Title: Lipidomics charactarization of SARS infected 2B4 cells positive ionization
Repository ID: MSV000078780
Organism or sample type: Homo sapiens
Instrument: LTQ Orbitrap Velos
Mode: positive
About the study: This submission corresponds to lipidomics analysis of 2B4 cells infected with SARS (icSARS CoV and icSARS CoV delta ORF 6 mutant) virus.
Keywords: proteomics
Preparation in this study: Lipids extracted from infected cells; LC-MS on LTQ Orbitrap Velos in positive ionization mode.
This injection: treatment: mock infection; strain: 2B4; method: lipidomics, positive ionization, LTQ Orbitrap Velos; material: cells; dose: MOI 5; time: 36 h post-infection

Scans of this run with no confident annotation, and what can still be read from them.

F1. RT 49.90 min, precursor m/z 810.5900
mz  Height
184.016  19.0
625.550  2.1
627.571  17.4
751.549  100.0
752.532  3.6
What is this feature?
Ion formula probably C46H85NO8P+. A better scan would help confirm this.

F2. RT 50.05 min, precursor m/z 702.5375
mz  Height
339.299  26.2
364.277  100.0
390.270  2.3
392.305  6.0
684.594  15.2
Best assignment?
Ion formula probably C39H77NO7P+. A better scan would help confirm this.

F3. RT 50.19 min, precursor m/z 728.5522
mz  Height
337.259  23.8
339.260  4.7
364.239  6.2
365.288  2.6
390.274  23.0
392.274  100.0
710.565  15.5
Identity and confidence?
Ion formula probably C41H79NO7P+.

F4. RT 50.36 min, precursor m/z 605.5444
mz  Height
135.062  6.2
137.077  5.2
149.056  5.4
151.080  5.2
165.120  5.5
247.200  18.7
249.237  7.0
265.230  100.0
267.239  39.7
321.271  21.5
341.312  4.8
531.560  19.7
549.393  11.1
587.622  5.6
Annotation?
Composition C39H73O4+; not identified further. A better scan would help confirm this.

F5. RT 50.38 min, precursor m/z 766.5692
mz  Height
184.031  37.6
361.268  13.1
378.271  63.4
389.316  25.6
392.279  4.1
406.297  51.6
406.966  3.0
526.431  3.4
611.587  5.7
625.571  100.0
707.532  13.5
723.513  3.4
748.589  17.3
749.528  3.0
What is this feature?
Ion formula probably C44H81NO7P+. A better scan would help confirm this.

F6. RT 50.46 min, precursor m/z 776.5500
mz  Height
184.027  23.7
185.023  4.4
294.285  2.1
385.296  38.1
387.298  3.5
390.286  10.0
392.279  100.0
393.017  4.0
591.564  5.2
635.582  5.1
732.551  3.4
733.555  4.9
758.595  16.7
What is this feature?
Ion formula probably C45H79NO7P+. Likely class: Glycerophospholipids. A better scan would help confirm this.
Peaks: m/z 184.027 C8H9O3P+• | m/z 385.296 C25H39NO2+•

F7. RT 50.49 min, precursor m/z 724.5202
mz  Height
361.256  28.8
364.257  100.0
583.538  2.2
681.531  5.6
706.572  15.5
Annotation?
Ion formula probably C41H75NO7P+.
Peaks: m/z 364.257 C18H39NO4P+

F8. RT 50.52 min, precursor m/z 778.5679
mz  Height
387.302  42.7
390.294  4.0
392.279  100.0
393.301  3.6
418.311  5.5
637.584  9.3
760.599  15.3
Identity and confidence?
Ion formula probably C45H81NO7P+.
Peaks: m/z 387.302 C29H39+ | m/z 637.584 C44H77O2+ (loss of CH4NO5P)
